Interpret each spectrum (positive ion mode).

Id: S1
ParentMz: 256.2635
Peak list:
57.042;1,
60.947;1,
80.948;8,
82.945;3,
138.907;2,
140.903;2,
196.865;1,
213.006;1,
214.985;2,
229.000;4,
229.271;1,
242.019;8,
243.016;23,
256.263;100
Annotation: Best ion formula, uncertain: C16H34NO+. A better scan would help confirm this. RT 111 s. Collision energy 23.

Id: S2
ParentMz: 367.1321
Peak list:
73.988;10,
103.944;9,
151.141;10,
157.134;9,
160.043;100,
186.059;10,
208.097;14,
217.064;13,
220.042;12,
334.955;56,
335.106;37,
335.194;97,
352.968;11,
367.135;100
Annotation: Tentatively COC(=O)C(NC(=O)Cc1ccccc1)C1NC(C(=O)O)C(C)(C)S1 (C17H22N2O5S, [M+H]+). A better scan would help confirm this. Confidence 0.70. RT 106 s. Collision energy 23.
Assigned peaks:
  157.134 C8H17N2O+
  160.043 C6H10NO2S+
  186.059 C8H12NO2S+
  208.097 C11H14NO3+
  220.042 C11H10NO2S+
  335.106 C16H19N2O4S+
  367.135 C17H23N2O5S+ (precursor)
Structure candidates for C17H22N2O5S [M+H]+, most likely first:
  COC(=O)C(NC(=O)Cc1ccccc1)C1NC(C(=O)O)C(C)(C)S1 (0.70)
  not listed (0.30)

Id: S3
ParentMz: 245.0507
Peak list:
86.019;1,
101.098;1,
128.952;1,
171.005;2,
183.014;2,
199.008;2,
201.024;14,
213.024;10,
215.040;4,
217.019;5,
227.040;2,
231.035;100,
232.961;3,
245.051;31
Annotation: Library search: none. Formula candidates: C10H14ClN2OS+ (61% of fragment height); C9H14N2O2PS+ (79% of fragment height). The first would be C10H13ClN2OS as [M+H]+. Assuming C10H14ClN2OS+: peaks explained: 231.035 C9H12ClN2OS+, 217.019 C8H10ClN2OS+, 213.024 C9H10ClN2S+, 201.024 C8H10ClN2S+. Losses from the precursor: CH4O to 213.024. RT 105 s. Collision energy 23.

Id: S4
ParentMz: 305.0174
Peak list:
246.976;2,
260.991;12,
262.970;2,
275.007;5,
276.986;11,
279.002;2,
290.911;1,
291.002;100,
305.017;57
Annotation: Reads as metal adduct ion. Confidence 0.82. RT 115 s. Collision energy 23.

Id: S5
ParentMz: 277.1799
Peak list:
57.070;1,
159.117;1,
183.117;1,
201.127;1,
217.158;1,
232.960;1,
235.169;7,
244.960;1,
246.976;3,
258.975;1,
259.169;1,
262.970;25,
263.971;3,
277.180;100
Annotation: Ion formula C17H25O3+; adduct and structure open. A better scan would help confirm this. RT 116 s. Collision energy 23.

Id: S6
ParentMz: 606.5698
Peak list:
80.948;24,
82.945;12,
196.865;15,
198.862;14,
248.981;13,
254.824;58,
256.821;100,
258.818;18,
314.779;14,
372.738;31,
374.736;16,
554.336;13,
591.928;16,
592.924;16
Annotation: Reads as inorganic or metal-containing ion. Confidence 0.80. RT 110 s. Collision energy 23.

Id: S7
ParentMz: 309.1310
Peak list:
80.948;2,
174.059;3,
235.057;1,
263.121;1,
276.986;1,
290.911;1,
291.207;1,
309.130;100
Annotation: Best ion formula, uncertain: C14H22NaO6+. This ion alone may not settle the call. RT 118 s. Collision energy 23.

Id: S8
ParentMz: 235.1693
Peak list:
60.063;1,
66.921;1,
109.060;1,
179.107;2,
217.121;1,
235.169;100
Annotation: Best ion formula, uncertain: C15H23O2+. RT 107 s. Collision energy 23.

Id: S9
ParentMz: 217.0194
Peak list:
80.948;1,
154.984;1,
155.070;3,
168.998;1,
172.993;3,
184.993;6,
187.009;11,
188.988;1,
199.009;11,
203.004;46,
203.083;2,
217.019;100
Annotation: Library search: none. Formula candidates: C7H10N2O2PS+ (79% of fragment height); C5H13O5S2+ (72% of fragment height). Losses from the precursor: H2O to 199.009, CH2O to 187.009, CH4O to 184.993. RT 114 s. Collision energy 23.

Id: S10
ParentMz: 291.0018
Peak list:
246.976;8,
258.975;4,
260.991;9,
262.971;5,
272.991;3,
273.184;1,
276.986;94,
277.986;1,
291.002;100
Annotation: Reads as inorganic or metal-containing ion. Confidence 0.80. RT 114 s. Collision energy 23.

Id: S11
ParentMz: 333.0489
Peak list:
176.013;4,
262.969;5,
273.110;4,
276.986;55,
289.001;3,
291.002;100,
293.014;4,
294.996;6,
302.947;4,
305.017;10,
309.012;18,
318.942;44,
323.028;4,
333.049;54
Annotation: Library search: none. Formula: undetermined. Losses from the precursor: C3H6 to 291.002, C4H8 to 276.986. RT 108 s. Collision energy 23.

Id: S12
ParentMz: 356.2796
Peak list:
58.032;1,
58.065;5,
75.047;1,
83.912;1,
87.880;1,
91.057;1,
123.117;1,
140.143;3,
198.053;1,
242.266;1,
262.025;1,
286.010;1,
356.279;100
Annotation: Ion formula C20H38NO4+; adduct and structure open. A better scan would help confirm this. Confidence 0.97. RT 105 s. Collision energy 23.
Assigned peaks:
  58.065 C3H8N+
  123.117 C9H15+
  140.143 C9H18N+
  356.279 C20H38NO4+ (precursor)

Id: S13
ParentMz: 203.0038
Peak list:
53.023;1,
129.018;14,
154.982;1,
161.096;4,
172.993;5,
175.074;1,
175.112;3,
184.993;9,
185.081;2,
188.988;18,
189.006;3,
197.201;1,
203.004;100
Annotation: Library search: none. Formula: undetermined. Losses from the precursor: H2O to 184.993, CH2O to 172.993. RT 118 s. Collision energy 23.

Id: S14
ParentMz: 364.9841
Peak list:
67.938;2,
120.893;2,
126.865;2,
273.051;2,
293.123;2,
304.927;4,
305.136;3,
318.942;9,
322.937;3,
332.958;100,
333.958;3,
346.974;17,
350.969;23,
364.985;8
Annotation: Reads as inorganic or metal-containing ion. Confidence 0.80. RT 109 s. Collision energy 23.

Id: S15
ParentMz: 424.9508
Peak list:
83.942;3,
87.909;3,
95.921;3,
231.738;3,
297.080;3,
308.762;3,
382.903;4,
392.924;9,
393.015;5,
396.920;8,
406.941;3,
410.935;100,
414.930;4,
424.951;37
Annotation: Reads as inorganic or metal-containing ion. Confidence 0.80. The spectrum may be mixed. RT 113 s. Collision energy 23.

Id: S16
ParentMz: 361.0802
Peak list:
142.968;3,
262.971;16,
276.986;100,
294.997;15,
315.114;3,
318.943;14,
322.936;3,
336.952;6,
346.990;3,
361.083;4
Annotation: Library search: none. Formula candidates: C19H22BrO2+ (45% of fragment height). RT 117 s. Collision energy 23.

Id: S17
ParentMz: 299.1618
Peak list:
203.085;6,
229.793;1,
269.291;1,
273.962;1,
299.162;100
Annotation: Ion formula C17H24NaO3+; adduct and structure open. This ion alone may not settle the call. RT 116 s. Collision energy 23.

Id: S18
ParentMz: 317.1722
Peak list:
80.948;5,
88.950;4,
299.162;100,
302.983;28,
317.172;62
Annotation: Best ion formula, uncertain: C17H26NaO4+. Confidence 0.57. RT 115 s. Collision energy 23.
Assigned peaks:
  299.162 C17H24NaO3+
  317.172 C17H26NaO4+ (precursor)

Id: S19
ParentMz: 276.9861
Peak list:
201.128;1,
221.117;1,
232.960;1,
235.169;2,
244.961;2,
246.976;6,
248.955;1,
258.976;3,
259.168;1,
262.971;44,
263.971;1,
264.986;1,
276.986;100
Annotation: Reads as inorganic or metal-containing ion. Confidence 0.80. RT 114 s. Collision energy 23.

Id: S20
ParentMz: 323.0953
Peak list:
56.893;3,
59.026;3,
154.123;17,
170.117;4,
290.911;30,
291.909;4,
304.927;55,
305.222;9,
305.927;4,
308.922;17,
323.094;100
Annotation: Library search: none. Formula: undetermined. The spectrum may be mixed. RT 114 s. Collision energy 23.

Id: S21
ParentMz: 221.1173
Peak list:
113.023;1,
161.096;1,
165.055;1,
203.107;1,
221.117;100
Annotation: C13H17O3+; most likely C13H16O3 as [M+H]+. No structure assigned. Confidence 0.71. RT 116 s. Collision energy 23.
Assigned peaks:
  113.023 C5H5O3+
  161.096 C11H13O+
  165.055 C9H9O3+
  203.107 C13H15O2+
  221.117 C13H17O3+ (precursor)

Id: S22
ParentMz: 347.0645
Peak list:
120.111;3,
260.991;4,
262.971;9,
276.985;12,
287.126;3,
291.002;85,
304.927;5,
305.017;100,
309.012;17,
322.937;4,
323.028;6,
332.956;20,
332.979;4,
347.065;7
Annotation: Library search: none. Formula: undetermined. Losses from the precursor: C3H6 to 305.017, C4H8 to 291.002. RT 110 s. Collision energy 23.

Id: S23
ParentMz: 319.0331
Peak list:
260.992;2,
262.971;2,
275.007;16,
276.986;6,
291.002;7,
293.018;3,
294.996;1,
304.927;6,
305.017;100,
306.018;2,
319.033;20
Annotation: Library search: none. Formula candidates: C8H15O11S+ (83% of fragment height). Assuming C8H15O11S+: fragment formulas: 305.017 C7H13O11S+, 291.002 C6H11O11S+, 276.986 C5H9O11S+, 275.007 C6H11O10S+. RT 108 s. Collision energy 23.

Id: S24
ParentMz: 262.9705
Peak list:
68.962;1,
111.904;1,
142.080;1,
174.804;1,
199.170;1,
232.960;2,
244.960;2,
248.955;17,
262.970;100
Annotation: Reads as inorganic or metal-containing ion. A better scan would help confirm this. Confidence 0.78. RT 105 s. Collision energy 23.

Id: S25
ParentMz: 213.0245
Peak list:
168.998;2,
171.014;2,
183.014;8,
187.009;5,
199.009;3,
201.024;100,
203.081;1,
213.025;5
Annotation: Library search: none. Formula candidates: C6H13O4S2+ (88% of fragment height). The first would be C6H12O4S2 as [M+H]+. Assuming C6H13O4S2+: fragments: 187.009 C4H11O4S2+, 183.014 C5H11O3S2+. RT 106 s. Collision energy 23.

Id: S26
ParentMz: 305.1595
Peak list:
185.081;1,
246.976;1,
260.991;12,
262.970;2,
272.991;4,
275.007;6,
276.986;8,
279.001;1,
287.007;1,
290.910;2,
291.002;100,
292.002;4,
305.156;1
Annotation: Ion formula C14H25O7+; adduct and structure open. This ion alone may not settle the call. Much of the strong signal is not assigned to this ion. The spectrum may be mixed. RT 108 s. Collision energy 23.

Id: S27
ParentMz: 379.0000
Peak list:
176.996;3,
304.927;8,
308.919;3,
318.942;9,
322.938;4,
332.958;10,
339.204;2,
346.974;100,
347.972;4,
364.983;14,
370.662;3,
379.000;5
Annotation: Reads as inorganic or metal-containing ion. Confidence 0.80. RT 111 s. Collision energy 23.

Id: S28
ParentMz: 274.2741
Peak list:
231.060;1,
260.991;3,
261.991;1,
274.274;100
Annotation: Best ion formula, uncertain: C16H36NO2+. A better scan would help confirm this. RT 115 s. Collision energy 23.

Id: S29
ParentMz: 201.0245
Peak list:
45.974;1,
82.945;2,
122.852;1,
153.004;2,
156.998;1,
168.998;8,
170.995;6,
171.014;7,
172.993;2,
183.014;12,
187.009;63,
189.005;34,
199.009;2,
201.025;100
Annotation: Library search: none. Formula: undetermined. Losses from the precursor: H2O to 183.014, CH2O to 171.014, CH4O to 168.998. RT 112 s. Collision energy 23.

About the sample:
Source: Homo sapiens
MS platform: Thermo Orbitrap Exploris 240
This injection: strain: HFF-hTERT fibroblasts; time: 72 hours post infection; material: cultured fibroblast cells; treatment: HCMV infection (TB40/E-GFP); chromatography: Reversed phase; Phenomenex Kinetex C18 (100 x 2.1mm,2.6um); sample source: Primary human fibroblast cells (HFF)
Study: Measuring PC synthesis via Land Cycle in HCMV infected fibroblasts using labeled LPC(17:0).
